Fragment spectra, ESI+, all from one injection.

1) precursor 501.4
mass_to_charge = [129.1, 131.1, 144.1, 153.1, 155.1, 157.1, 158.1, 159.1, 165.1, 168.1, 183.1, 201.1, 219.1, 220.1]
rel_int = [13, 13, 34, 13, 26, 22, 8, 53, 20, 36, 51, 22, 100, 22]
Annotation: Ion formula probably C31H49O5+. It comes off at 5.2 min.

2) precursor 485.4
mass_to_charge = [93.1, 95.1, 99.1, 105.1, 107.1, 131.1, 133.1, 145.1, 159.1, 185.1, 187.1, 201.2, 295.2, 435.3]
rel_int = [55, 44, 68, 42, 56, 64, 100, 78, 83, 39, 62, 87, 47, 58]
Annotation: Ion formula probably C31H49O4+. It comes off at 4.9 min.

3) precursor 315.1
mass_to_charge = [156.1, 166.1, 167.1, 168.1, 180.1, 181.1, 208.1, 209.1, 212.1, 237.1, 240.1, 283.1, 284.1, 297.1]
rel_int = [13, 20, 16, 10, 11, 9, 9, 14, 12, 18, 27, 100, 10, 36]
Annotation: Likely formula C16H14N2O5 ([M+H]+, ion C16H15N2O5+). It comes off at 2.7 min.

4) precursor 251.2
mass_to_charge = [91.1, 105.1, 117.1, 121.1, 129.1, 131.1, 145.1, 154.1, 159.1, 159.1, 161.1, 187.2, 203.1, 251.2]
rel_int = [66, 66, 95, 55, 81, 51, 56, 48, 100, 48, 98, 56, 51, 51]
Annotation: Composition C15H23O3+; not identified further. It comes off at 2.4 min.

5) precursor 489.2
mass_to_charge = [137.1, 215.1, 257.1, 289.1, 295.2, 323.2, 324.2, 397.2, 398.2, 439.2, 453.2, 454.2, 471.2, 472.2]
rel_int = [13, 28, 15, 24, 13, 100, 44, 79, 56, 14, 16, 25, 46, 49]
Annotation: Ion formula probably C26H33O9+. It comes off at 3.4 min.

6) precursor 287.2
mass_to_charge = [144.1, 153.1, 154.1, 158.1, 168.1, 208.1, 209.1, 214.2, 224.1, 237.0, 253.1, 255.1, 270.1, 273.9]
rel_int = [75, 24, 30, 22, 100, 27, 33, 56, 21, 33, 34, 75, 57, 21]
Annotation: Composition C17H23N2O2+; not identified further. A better scan would help confirm this. It comes off at 2.6 min.

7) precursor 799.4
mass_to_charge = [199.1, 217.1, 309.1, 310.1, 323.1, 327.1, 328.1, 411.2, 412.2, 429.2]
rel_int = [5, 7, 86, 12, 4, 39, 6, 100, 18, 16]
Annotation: [2M+Na]+ of C22H28O6; a weak lead is CCCC(CC(=O)O)c1c2c(c(O)c3c1OC(C)C(C)C3=O)C=CC(C)(C)O2 or something close to it. Another ion of the same compound would help confirm this. It comes off at 4.1 min.

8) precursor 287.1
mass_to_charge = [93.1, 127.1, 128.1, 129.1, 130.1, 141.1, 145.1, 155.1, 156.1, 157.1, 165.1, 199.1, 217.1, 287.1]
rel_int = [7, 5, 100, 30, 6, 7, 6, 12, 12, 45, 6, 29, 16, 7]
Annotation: Ion formula probably C17H19O4+. It comes off at 3.8 min.

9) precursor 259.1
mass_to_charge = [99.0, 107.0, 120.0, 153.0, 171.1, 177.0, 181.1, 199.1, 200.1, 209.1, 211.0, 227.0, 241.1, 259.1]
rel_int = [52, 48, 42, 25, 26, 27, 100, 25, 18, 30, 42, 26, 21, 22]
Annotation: Ion formula probably C14H15N2O3+. It comes off at 2.6 min.

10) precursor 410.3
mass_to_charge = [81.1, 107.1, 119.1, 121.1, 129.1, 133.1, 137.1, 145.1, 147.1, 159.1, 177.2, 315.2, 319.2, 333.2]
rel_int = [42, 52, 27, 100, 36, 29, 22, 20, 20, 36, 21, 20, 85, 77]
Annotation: Ion formula probably C23H40NO5+. It comes off at 4.5 min.
Possible structures for C23H36O5 [M+NH4]+ (probability): 20,22-dihydrodigoxigenin, CC12CCC(O)CC1CCC1C2CC(O)C2(C)C(C3COC(=O)C3)CCC12O, p=14% | CC(=O)OC1CCC2(C)C(C1)CC(O)C1C2CCC2(C)C1CCC21OCCO1, p=6% | something else, p=80%

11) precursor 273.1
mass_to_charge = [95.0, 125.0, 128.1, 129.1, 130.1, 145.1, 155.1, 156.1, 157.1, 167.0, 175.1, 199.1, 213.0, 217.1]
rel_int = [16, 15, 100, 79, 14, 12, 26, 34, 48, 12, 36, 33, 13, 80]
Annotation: Ion formula probably C16H17O4+. It comes off at 3.7 min.

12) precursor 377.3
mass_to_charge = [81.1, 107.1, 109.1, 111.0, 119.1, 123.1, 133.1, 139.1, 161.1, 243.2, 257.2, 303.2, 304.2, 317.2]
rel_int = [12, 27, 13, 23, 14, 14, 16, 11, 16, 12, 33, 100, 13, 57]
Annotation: [M+H]+ of C23H36O4; probably C=C1CCC2C(C)(C)CCCC2(C)C1CCC(=CC(=O)OC)COC(C)=O or a near isomer. Class: Prenol lipids. It comes off at 5.0 min.
Possible structures for C23H36O4 [M+H]+ (probability): C=C1CCC2C(C)(C)CCCC2(C)C1CCC(=CC(=O)OC)COC(C)=O, p=45% | something else, p=55%

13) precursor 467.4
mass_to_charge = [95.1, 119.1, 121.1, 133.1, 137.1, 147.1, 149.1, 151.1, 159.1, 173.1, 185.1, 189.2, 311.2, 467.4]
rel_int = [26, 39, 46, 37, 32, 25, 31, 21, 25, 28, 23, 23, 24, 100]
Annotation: Ion formula probably C31H47O3+. It comes off at 4.9 min.

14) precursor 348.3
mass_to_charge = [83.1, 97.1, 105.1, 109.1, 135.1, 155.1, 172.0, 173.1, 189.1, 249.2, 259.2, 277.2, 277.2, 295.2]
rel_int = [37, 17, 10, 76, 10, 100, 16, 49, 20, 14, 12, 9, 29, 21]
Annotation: Ion formula probably C18H38NO5+. It comes off at 3.0 min.

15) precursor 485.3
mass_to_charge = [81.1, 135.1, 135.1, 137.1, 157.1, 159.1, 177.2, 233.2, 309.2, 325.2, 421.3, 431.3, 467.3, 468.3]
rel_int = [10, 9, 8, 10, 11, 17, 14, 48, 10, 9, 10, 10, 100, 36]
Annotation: Ion formula probably C30H45O5+. It comes off at 3.7 min.

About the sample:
Mass spectrometer: Maxis II HD Bruker q-TOF
Study design: A library of pure natural product standards isolated from various species was analyzed by untargeted LC-MS/MS in positive ion mode to build spectral libraries. of 96-well plates were pooled by column, and blank runs are included.
Run type: standard
Title: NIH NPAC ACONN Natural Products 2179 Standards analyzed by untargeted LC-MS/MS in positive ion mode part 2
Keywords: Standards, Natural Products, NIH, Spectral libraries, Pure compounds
